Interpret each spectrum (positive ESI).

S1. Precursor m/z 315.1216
87.0452 1
105.0339 19 C7H5O+
149.0596 100 C9H9O2+ (loss of C9H10O3)
150.0629 12
181.8104 2
249.8118 1
Call: [M+H]+ of C18H18O5; probably Diethylene glycol dibenzoate, O=C(OCCOCCOC(=O)c1ccccc1)c1ccccc1 or a near isomer. Eluted at 22 s.
Candidates for C18H18O5 [M+H]+, with the chance of each: Diethylene glycol dibenzoate, O=C(OCCOCCOC(=O)c1ccccc1)c1ccccc1 (42%); something else (58%)

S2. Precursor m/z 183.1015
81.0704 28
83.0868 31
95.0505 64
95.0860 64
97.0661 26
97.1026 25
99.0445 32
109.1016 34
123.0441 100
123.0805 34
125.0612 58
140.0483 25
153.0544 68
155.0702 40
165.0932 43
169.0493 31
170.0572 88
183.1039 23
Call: Composition C10H15O3+; not identified further. This scan alone may not settle the call. Eluted at 24 s.

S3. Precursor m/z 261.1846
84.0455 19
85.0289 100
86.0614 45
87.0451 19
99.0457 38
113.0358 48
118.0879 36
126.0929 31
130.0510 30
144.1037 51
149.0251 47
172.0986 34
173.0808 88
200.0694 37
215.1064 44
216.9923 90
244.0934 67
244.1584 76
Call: Neutral losses: NH3 to 244.1584. By mass alone: 85.0289 C4H5O2+. No confident formula. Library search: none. Eluted at 30 s.

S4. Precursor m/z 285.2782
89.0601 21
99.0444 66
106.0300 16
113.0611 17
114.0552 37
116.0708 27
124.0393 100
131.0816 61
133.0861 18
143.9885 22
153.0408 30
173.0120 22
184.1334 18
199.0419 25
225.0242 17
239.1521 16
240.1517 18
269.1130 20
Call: By mass alone: 89.0601 C4H9O2+. No confident formula. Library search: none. Eluted at 31 s.

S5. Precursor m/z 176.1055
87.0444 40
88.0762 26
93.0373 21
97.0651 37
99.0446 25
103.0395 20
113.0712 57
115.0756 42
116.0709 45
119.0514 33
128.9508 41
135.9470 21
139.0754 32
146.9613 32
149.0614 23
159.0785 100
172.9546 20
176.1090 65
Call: Neutral losses: NH3 to 159.0785. By mass alone: 115.0756 C6H11O2+, 103.0395 C4H7O3+, 99.0446 C5H7O2+, 97.0651 C6H9O+, 88.0762 C4H10NO+. No confident formula. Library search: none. Eluted at 31 s.

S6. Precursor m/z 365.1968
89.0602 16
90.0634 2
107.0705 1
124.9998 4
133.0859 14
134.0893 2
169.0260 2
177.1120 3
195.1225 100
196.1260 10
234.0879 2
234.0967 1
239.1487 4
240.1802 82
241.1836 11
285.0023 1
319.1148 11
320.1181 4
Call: By mass alone: 89.0602 C4H9O2+. No confident formula. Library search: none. Eluted at 31 s.

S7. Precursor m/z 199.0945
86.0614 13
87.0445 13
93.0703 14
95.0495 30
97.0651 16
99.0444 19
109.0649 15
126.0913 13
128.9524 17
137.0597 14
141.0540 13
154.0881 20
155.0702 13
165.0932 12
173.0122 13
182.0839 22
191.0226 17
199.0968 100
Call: Composition C10H15O4+; not identified further. Eluted at 32 s.

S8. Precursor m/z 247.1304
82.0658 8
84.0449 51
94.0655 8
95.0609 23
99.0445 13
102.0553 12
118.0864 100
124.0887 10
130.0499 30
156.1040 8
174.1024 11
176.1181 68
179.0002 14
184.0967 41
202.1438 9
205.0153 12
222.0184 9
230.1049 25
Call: Best ion formula, uncertain: C13H20NaO3+. Another ion of the same compound would help confirm this. Much of the strong signal is not assigned to this ion. Eluted at 32 s.

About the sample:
Source given for the study: drinking fountain
MS platform: Q Exactive
Preparation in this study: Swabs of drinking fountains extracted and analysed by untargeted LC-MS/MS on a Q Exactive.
Setting: public drinking fountain
Material: drinking fountain swab
Dataset: Wide MS Course Human Habitat Group 5
Repository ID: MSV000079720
